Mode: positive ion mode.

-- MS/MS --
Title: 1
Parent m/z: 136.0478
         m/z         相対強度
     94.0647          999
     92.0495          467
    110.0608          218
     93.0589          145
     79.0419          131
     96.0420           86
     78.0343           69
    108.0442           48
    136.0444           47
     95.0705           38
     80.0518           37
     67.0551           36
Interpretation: No confident match or formula. Elutes at 16 s.

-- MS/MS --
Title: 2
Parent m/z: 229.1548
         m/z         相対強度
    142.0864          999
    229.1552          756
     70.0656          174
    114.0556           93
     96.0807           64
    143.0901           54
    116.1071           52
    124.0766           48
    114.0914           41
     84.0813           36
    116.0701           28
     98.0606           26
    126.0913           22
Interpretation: Fragments: 142.0864 C7H12NO2+, 70.0656 C4H8N+. Tentatively Tmap, CC(C(=O)N1CCCC1C(=O)[O-])[N+](C)(C)C (C11H21N2O3, [M]+). Elutes at 21 s.
Candidates, with the chance of each: Tmap, CC(C(=O)N1CCCC1C(=O)[O-])[N+](C)(C)C as [M]+ (68%); C[N+](C)(C)CCC(=O)N1CCCC1C(=O)O as [M]+ (in silico) (3%); something else (29%)

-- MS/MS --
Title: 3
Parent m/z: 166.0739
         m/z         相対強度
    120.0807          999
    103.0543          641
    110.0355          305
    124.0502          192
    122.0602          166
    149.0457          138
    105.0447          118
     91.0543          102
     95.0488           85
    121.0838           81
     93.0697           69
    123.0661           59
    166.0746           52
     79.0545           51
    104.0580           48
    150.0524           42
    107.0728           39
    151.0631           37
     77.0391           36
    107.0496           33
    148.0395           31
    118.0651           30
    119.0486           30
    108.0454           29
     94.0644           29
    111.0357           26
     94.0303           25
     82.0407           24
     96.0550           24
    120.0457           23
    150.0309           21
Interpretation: Low-mass fragments fit 149.0457 C6H5N4O+, 124.0502 C5H6N3O+, 122.0602 C7H8NO+, 120.0807 C8H10N+, 103.0543 C8H7+. Possible markers: 120.0807 (phenylalanine immonium). Elutes at 21 s.

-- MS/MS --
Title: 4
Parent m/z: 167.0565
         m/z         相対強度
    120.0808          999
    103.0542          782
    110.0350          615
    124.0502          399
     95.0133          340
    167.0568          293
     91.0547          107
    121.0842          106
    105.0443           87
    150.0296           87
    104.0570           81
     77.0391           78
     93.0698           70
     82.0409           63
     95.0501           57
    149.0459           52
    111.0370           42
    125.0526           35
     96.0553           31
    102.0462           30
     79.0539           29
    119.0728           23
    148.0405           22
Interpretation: Mass differences fit HNCO to 124.0502. Assigned ions: 150.0296 C6H4N3O2+, 124.0502 C5H6N3O+, 110.0350 C4H4N3O+, 82.0409 C3H4N3+. Ion C6H7N4O2+, likely [M+H]+ of C6H6N4O2; structure open. Much of the strong signal is not assigned to this ion. Elutes at 24 s.

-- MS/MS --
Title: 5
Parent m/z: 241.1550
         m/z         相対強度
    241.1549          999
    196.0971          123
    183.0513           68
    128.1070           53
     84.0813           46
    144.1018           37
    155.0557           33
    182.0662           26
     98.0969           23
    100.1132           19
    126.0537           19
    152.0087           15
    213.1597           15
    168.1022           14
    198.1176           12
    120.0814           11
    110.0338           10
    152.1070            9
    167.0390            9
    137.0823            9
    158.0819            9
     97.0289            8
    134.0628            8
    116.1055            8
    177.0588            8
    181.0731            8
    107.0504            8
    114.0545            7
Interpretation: Mass differences fit CO to 213.1597, C2H7N to 196.0971. Fragments: 196.0971 C10H14NO3+, 128.1070 C7H14NO+. Best ion formula, uncertain: C12H21N2O3+. Elutes at 24 s.
Candidates, with the chance of each: N,N-dimethyl-prolyl-proline, C[N+]1(C)CCCC1C(=O)N1CCCC1C(=O)O as [M]+ (21%); CN1CCCC(C(=O)N2CCCC2C(=O)O)C1 as [M+H]+ (3%); something else (76%)

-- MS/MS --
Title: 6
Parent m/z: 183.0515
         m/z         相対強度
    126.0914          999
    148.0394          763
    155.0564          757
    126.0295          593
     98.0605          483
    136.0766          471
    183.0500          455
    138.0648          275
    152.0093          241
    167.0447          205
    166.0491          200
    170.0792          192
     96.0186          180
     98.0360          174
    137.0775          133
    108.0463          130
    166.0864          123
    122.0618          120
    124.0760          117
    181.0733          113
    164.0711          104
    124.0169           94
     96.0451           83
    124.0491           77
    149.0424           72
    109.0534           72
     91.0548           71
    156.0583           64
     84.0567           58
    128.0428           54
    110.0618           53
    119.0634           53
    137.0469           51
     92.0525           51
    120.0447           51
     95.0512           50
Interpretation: Mass differences fit CO to 155.0564, CH5N to 152.0093. Peaks explained: 155.0564 C5H7N4O2+, 126.0295 C4H4N3O2+, 96.0186 C3H2N3O+. Ion C6H7N4O3+, likely [M+H]+ of C6H6N4O3; structure open. Much of the strong signal is not assigned to this ion. Elutes at 26 s.

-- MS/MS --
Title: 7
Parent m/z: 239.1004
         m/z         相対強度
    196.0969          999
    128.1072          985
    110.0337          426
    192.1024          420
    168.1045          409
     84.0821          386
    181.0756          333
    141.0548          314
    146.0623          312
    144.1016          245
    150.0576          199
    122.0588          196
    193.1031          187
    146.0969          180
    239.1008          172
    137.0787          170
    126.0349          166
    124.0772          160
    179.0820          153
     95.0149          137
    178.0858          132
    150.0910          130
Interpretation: Ion formula C9H16N2NaO4+; adduct and structure open. Another ion of the same compound would help confirm this. Elutes at 26 s.

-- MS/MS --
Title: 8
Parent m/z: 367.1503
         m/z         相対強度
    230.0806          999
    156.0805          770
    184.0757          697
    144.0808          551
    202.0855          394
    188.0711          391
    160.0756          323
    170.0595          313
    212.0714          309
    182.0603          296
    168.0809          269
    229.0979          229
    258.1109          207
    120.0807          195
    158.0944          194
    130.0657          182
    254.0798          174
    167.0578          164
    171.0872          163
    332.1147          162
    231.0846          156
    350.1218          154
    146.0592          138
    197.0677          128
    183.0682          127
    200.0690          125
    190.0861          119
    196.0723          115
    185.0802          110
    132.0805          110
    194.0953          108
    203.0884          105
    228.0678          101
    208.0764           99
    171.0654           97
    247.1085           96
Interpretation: Low-mass fragments fit 156.0805 C11H10N+, 144.0808 C10H10N+, 132.0805 C9H10N+, 130.0657 C9H8N+, 120.0807 C8H10N+. Possible markers: 130.0657 (indole methylene), 120.0807 (phenylalanine immonium). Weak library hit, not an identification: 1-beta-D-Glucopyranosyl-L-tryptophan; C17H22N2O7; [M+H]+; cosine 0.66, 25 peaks. Elutes at 27 s.

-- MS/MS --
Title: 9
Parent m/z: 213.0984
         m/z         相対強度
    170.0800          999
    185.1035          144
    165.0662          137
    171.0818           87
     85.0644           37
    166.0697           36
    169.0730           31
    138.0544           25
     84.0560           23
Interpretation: Mass differences fit CO to 185.1035. Tentatively CN(C=O)c1c(N)n(C)c(=O)n(C)c1=O (C8H12N4O3, [M+H]+). Elutes at 29 s.
Candidates for C8H12N4O3 [M+H]+, with the chance of each: CN(C=O)c1c(N)n(C)c(=O)n(C)c1=O (52%); something else (48%)

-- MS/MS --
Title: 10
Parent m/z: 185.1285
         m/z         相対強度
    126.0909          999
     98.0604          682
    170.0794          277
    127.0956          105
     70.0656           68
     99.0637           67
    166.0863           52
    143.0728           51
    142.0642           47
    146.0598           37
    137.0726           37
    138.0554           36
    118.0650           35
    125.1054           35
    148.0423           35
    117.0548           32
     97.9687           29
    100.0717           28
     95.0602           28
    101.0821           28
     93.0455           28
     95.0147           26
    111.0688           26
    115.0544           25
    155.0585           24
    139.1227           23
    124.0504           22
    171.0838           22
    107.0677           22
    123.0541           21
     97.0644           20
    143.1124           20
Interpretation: Main product ions: 126.0909 C7H12NO+, 98.0604 C5H8NO+, 70.0656 C4H8N+. [M+H]+ of C9H16N2O2, probably N-[3-(2-oxopyrrolidin-1-yl)propyl]acetamide, CC(=O)NCCCN1CCCC1=O. Elutes at 30 s.
Candidates for C9H16N2O2 [M+H]+, with the chance of each: N-[3-(2-oxopyrrolidin-1-yl)propyl]acetamide, CC(=O)NCCCN1CCCC1=O (76%); something else (24%)

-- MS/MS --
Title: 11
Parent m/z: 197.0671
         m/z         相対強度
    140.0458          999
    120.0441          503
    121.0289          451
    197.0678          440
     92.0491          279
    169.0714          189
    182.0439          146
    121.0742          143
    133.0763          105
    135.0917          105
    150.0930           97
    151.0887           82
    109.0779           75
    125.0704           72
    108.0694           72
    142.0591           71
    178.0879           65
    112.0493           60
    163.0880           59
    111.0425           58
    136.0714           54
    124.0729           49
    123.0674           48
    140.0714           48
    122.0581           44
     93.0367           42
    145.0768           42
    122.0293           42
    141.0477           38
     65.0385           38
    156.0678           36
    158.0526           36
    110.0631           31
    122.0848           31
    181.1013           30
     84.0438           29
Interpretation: Mass differences fit CO to 169.0714. Fragment formulas: 169.0714 C6H9N4O2+, 140.0458 C5H6N3O2+, 125.0704 C6H9N2O+, 92.0491 C6H6N+. Tentatively 1,7-dimethyluric acid, Cn1c(=O)[nH]c2[nH]c(=O)n(C)c2c1=O (C7H8N4O3, [M+H]+). Likely class: Imidazopyrimidines. Elutes at 31 s.
Candidates for C7H8N4O3 [M+H]+, with the chance of each: 1,7-dimethyluric acid, Cn1c(=O)[nH]c2[nH]c(=O)n(C)c2c1=O (60%); 1,3-dimethyluric acid, Cn1c(=O)c2[nH]c(=O)[nH]c2n(C)c1=O (10%); 1,9-dimethyluric acid, Cn1c(=O)[nH]c2c([nH]c(=O)n2C)c1=O (3%); something else (27%)

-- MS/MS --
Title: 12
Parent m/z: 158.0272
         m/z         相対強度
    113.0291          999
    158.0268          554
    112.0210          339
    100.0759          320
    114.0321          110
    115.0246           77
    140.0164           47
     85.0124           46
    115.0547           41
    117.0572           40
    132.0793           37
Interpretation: Mass differences fit CH2O2 to 112.0210. Best ion formula, uncertain: C6H8NO2S+. The call may need more than this one scan. Elutes at 35 s.
Candidates for C6H7NO2S [M+H]+, with the chance of each: Cc1ncsc1CC(=O)O (52%); something else (48%)

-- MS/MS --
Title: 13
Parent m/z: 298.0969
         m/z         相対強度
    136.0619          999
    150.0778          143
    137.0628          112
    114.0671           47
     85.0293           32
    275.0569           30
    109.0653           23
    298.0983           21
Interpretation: Main product ions: 150.0778 C6H8N5+, 136.0619 C5H6N5+. [M+H]+ of C11H15N5O3S; a weak lead is 5'-methylthioadenosine, CSCC1OC(n2cnc3c(N)ncnc32)C(O)C1O or something close to it. Elutes at 50 s.
Candidates for C11H15N5O3S [M+H]+, with the chance of each: 5'-methylthioadenosine, CSCC1OC(n2cnc3c(N)ncnc32)C(O)C1O (22%); CCSC1OC(n2cnc3c(N)ncnc32)C(O)C1O (in silico) (3%); something else (75%)

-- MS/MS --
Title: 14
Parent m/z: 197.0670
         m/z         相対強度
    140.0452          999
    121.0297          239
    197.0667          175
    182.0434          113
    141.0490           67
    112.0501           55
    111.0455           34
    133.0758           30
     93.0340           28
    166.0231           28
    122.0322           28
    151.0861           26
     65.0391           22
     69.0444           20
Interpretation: Fragment formulas: 140.0452 C5H6N3O2+, 112.0501 C4H6N3O+. Tentatively 1,7-dimethyluric acid, Cn1c(=O)[nH]c2[nH]c(=O)n(C)c2c1=O (C7H8N4O3, [M+H]+). Elutes at 52 s.
Candidates for C7H8N4O3 [M+H]+, with the chance of each: 1,7-dimethyluric acid, Cn1c(=O)[nH]c2[nH]c(=O)n(C)c2c1=O (62%); 1,3-dimethyluric acid, Cn1c(=O)c2[nH]c(=O)[nH]c2n(C)c1=O (4%); something else (34%)

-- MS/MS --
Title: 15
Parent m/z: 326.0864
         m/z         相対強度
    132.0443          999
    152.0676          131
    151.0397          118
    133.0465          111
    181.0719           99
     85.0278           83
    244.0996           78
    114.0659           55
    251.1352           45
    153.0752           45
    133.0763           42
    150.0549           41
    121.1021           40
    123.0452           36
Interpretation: Peaks explained: 151.0397 C8H7O3+, 132.0443 C8H6NO+, 85.0278 C4H5O2+. Best ion formula, uncertain: C14H16NO8+. Elutes at 54 s.

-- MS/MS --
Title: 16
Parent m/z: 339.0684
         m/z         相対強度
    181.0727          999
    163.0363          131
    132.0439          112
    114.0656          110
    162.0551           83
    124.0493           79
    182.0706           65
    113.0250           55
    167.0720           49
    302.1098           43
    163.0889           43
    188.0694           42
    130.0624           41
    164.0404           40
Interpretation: Mass differences fit C6H8O6 to 163.0363. Best ion formula, uncertain: C13H16NaO9+. Another ion of the same compound would help confirm this. Much of the strong signal is not assigned to this ion. Elutes at 59 s.

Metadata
Organism: Homo sapiens
MS platform: maXis
Study design: Human urine from 10 individuals was aliquoted in biological triplicates and stored under five different conditions. The study compares how storage method affects the urine metabolome.
Treatment: flash freeze
Material: urine
Dataset: Urine Storage Study 5.16.22
